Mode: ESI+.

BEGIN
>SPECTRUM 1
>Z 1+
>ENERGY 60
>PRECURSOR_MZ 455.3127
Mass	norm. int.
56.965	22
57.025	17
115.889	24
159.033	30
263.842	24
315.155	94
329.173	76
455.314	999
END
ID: Composition C27H44NaO4+; not identified further. This scan alone may not settle the call. It comes off at 681 s.

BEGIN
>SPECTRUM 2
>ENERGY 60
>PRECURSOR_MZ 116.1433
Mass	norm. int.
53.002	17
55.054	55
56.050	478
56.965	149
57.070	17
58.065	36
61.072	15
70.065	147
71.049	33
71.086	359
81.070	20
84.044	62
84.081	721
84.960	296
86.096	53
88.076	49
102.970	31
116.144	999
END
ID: Best ion formula, uncertain: C7H18N+. It comes off at 676 s.

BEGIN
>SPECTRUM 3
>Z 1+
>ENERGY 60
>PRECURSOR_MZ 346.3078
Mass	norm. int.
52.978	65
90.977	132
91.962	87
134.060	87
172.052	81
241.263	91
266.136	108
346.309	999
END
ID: Composition C21H41NNaO+; not identified further. This ion alone may not settle the call. It comes off at 672 s.

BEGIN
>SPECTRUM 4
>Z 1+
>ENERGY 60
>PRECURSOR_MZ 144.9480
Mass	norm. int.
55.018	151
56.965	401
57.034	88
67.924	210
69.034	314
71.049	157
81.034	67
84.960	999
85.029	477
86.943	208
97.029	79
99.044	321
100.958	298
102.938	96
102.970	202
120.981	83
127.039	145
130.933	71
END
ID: Likely inorganic or metal-containing ion. The spectrum may be mixed. It comes off at 680 s.

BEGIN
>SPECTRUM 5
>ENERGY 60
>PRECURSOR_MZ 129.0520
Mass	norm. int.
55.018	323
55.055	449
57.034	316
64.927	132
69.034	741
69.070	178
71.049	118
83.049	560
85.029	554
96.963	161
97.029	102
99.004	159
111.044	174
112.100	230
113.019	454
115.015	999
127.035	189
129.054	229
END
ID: Best ion formula, uncertain: C4H10NaO3+. It comes off at 689 s.

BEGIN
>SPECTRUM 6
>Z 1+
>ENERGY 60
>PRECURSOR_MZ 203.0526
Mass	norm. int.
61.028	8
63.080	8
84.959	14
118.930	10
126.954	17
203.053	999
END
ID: Best ion formula, uncertain: C6H12NaO6+. This scan alone may not settle the call. It comes off at 677 s.

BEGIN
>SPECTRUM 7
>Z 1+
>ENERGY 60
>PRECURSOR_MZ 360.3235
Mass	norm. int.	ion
58.065	234	C3H8N+
65.038	54	C5H5+
90.976	52
91.054	999	C7H7+
94.065	58	C6H8N+
268.302	244
360.324	855	C22H43NNaO+ (precursor)
END
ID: Tentatively the lipid FA 22:1 amide (C22H43NO, [M+Na]+). This ion alone may not settle the call. It comes off at 678 s.

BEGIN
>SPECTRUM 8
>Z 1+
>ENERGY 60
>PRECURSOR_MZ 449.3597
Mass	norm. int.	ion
90.977	18
179.034	6
207.029	16
337.235	94	C18H34NaO4+
449.361	999	C26H50NaO4+ (precursor)
END
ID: C26H50NaO4+; most likely C26H50O4 as [M+Na]+. No structure assigned. It comes off at 689 s.

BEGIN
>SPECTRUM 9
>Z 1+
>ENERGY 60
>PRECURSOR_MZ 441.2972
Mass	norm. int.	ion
56.965	18
58.973	8
79.054	11	C6H7+
81.070	10	C6H9+
90.977	62
95.086	16	C7H11+
105.864	12
110.973	15
171.006	51
189.017	16	C8H6NaO4+
290.856	13
315.157	201	C17H24NaO4+
400.489	16
441.298	999	C26H42NaO4+ (precursor)
END
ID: Best ion formula, uncertain: C26H42NaO4+. This scan alone may not settle the call. It comes off at 681 s.

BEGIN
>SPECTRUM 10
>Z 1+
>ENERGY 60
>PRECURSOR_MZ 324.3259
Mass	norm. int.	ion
57.070	66	C4H9+
67.054	12
69.070	78	C5H9+
70.065	12
71.086	25	C5H11+
84.081	47	C5H10N+
86.097	535	C5H12N+
112.076	15
140.107	16
142.123	16
156.138	20
324.327	999	C21H42NO+ (precursor)
END
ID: [M+H]+ of C21H41NO; a weak lead is 1-piperidin-1-ylhexadecan-1-one, CCCCCCCCCCCCCCCC(=O)N1CCCCC1 or something close to it. Likely class: Piperidines. It comes off at 671 s.
Chance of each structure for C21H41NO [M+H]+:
- 1-piperidin-1-ylhexadecan-1-one, CCCCCCCCCCCCCCCC(=O)N1CCCCC1 65%
- something else 35%

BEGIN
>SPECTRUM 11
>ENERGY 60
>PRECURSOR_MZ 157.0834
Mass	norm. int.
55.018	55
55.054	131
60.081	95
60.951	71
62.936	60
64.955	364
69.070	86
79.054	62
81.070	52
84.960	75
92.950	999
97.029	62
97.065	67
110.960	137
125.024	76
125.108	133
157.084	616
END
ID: Fragments with one fitting formula: 97.029 C5H5O2+. No formula scored well. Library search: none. It comes off at 672 s.

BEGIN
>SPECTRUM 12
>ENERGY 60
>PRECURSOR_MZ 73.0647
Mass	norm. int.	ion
53.039	10
55.054	214	C4H7+
57.034	14	C3H5O+
58.042	26
73.065	999	C4H9O+ (precursor)
END
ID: C4H9O+; most likely C4H8O as [M+H]+. No structure assigned. Likely class: Organooxygen compounds. It comes off at 684 s.
Chance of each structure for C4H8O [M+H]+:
- Butanone, CCC(C)=O 33%
- 2-methylpropanal, CC(C)C=O 11%
- something else 56%

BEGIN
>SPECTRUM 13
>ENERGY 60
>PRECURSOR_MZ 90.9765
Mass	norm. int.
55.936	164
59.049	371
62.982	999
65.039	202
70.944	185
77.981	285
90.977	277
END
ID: Likely inorganic or metal-containing ion. This scan alone may not settle the call. It comes off at 681 s.

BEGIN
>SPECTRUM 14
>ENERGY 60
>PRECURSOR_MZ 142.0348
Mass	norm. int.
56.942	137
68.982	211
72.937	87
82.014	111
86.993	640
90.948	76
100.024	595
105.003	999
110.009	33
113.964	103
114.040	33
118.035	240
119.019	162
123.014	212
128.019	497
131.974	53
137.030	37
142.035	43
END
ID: Mass differences fit C2H2O to 100.024, C2H4O2 to 82.014. No formula scored well. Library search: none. It comes off at 682 s.

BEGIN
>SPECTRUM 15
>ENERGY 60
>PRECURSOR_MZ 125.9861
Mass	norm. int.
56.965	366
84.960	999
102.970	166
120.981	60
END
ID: Likely calcium adduct ion: CaC3H4NO2+. It comes off at 678 s.

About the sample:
Sample origin: Cormus domestica
Acquired on: Thermo Q Exactive Orbitrap
Sample metadata: material: fruit; method: positive mode, data-dependent top5 MS2; time: T3 (ripening stage 3); extract: ethanol:water 4:1; chromatography: Reversed phase; ACQUITY UPLC BEH C18 (100 x 2.1mm,1.7um)
Title: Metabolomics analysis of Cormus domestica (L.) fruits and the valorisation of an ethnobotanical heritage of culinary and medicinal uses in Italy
